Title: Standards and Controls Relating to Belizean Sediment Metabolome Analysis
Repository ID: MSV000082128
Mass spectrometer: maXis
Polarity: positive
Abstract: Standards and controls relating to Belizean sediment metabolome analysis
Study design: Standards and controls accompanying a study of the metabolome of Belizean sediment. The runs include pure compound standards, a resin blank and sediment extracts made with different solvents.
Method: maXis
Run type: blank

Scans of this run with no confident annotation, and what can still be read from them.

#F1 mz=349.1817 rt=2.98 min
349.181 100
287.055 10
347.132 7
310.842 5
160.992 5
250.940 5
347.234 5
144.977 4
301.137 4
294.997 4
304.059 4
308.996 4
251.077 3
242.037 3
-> Best ion formula, uncertain: C14H30NaO8+. This ion alone may not settle the call.

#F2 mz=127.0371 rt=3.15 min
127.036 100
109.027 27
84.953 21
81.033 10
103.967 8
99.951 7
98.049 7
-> Losses from the precursor: H2O to 109.027. Low-mass fragments fit 81.033 C5H5O+.

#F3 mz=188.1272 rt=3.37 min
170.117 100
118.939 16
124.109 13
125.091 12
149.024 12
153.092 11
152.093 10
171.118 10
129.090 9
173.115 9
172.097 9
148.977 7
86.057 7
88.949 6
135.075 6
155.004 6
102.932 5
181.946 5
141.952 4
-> Best ion formula, uncertain: C9H18NO3+.
Annotated peaks: 129.090 = C7H13O2+ (loss of C2H5NO) | 170.117 = C9H16NO2+ (loss of H2O)

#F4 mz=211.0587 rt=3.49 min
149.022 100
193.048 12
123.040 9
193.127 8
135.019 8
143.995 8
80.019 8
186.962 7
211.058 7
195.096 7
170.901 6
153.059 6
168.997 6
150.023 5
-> Best ion formula, uncertain: C10H11O5+. The call may need more than this one scan.
Annotated peaks: 149.022 = C8H5O3+ (loss of C2H6O2) | 193.048 = C10H9O4+ (loss of H2O) | 211.058 = C10H11O5+ (precursor)
Structure candidates for C10H10O5 [M+H]+, most likely first: 0.12 O=C(O)c1ccccc1C(=O)OCCO | 0.07 4-[(2-hydroxyethoxy)carbonyl]benzoic acid, O=C(O)c1ccc(C(=O)OCCO)cc1 | 0.81 not listed

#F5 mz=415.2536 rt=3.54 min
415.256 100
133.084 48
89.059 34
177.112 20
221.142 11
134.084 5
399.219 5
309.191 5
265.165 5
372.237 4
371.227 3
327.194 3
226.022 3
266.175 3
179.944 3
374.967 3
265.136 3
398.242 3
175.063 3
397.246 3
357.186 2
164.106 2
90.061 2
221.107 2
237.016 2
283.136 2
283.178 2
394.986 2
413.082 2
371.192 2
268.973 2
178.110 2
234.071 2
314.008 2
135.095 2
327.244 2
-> Low-mass fragments fit 89.059 C4H9O2+. Possible markers: 89.059 (polyethylene glycol unit). Ranked ion formulas (unconfirmed): C19H35N4O6+ (58% of fragment height).

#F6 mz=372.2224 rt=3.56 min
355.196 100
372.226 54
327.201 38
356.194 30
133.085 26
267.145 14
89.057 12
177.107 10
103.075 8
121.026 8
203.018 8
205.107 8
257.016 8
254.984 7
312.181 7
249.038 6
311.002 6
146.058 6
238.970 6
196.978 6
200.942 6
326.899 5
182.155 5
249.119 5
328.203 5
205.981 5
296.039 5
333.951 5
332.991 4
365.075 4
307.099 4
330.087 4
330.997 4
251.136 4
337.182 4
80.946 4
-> Low-mass fragments fit 133.085 C6H13O3+, 103.075 C5H11O2+. Possible markers: 133.085 (polyethylene glycol unit).

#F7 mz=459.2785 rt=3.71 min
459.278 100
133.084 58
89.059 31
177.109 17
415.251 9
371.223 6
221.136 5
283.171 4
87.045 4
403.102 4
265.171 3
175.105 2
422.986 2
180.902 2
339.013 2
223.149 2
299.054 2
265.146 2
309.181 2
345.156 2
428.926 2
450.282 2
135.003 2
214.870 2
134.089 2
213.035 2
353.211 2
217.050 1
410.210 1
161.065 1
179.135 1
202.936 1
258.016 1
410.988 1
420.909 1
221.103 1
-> The ion is C20H43O11+. A better scan would help confirm this.

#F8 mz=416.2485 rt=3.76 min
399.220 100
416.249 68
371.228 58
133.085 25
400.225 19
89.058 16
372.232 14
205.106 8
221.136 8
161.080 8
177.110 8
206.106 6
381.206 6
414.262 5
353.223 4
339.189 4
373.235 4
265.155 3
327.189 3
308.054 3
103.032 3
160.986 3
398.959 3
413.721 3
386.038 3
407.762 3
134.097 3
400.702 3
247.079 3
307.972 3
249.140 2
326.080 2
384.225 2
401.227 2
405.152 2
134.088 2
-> Losses from the precursor: NH3 to 399.220. Low-mass fragments fit 161.080 C7H13O4+, 133.085 C6H13O3+. Possible markers: 133.085 (polyethylene glycol unit).

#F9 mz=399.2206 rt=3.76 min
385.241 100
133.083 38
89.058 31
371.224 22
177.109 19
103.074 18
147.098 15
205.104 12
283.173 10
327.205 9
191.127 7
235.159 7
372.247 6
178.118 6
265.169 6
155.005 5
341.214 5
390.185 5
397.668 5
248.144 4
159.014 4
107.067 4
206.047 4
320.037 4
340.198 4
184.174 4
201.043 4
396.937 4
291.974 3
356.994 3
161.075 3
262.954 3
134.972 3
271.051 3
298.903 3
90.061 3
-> Best ion formula, uncertain: C17H35O10+. Some main peaks are unassigned, so the spectrum may be mixed.

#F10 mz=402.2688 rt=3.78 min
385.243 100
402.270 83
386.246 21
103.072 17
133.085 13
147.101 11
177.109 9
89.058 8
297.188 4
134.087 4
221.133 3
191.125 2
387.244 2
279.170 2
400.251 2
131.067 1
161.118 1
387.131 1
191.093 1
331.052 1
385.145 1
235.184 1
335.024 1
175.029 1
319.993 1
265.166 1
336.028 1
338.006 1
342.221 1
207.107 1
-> Low-mass fragments fit 147.101 C7H15O3+, 133.085 C6H13O3+.

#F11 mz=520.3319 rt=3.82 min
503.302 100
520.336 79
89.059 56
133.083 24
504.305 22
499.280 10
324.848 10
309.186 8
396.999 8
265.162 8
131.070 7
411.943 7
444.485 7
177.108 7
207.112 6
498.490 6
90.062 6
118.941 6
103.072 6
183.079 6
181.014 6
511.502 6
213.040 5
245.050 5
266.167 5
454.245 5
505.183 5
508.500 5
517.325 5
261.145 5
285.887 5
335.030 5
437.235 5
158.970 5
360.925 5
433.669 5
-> Losses from the precursor: NH3 to 503.302. Low-mass fragments fit 131.070 C6H11O3+, 89.059 C4H9O2+. Possible markers: 89.059 (polyethylene glycol unit).

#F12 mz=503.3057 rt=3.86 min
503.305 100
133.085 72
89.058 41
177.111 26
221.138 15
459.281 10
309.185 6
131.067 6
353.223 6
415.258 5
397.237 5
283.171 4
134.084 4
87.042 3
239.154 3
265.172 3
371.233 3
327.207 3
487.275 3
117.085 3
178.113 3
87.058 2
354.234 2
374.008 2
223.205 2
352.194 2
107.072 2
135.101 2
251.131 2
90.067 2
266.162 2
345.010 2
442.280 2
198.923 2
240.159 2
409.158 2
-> Likely undecaethylene glycol, OCCOCCOCCOCCOCCOCCOCCOCCOCCOCCOCCO (C22H46O12, [M+H]+). Class: Organooxygen compounds. A better scan would help confirm this.
Annotated peaks: 133.085 = C6H13O3+ from *CCOCCOCCO | 503.305 = C22H47O12+ (precursor)
Structure candidates for C22H46O12 [M+H]+, most likely first: 0.78 undecaethylene glycol, OCCOCCOCCOCCOCCOCCOCCOCCOCCOCCOCCO | 0.22 not listed

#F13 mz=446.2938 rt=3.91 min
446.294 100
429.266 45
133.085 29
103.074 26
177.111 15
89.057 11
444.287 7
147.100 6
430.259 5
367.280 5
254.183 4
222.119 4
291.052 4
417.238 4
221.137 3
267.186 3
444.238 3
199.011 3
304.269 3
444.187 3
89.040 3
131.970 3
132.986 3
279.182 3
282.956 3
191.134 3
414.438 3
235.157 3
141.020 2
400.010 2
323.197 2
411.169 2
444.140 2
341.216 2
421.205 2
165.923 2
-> Likely nonaethylene glycol monomethyl ether, COCCOCCOCCOCCOCCOCCOCCOCCOCCO (C19H40O10, [M+NH4]+).
Annotated peaks: 133.085 = C6H13O3+ | 147.100 = C7H15O3+ from *CCOCCOCCOC | 221.137 = C10H21O5+ | 341.216 = C15H33O8+ (loss of C4H11NO2) | 429.266 = C19H41O10+ (loss of NH3)
Structure candidates for C19H40O10 [M+NH4]+, most likely first: 0.71 nonaethylene glycol monomethyl ether, COCCOCCOCCOCCOCCOCCOCCOCCOCCO | 0.29 not listed

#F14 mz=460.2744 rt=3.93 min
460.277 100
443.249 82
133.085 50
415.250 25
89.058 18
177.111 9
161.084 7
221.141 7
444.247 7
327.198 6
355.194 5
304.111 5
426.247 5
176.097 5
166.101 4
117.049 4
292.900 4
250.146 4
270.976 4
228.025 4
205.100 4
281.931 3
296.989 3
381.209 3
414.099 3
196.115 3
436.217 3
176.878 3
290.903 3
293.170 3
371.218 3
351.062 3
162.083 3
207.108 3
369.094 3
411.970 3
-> Losses from the precursor: CH3NO to 415.250. Low-mass fragments fit 133.085 C6H13O3+, 89.058 C4H9O2+. Possible markers: 133.085 (polyethylene glycol unit), 89.058 (polyethylene glycol unit).

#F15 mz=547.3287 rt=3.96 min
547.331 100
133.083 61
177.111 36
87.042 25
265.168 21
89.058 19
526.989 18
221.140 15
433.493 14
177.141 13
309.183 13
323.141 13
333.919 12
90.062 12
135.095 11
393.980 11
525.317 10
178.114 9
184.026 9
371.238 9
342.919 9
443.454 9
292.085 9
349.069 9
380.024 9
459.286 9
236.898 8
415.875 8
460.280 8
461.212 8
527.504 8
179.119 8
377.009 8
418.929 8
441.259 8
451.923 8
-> Best ion formula, uncertain: C24H51O13+. A better scan would help confirm this. Some main peaks are unassigned, so the spectrum may be mixed.

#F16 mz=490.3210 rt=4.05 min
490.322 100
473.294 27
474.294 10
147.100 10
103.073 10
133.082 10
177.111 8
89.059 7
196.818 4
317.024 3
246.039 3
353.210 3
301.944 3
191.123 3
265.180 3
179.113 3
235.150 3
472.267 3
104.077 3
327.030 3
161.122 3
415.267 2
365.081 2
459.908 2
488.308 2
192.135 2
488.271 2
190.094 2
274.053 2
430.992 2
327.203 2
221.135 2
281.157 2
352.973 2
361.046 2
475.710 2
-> Ion C21H48NO11+, likely [M+NH4]+ of C21H44O11; structure open.
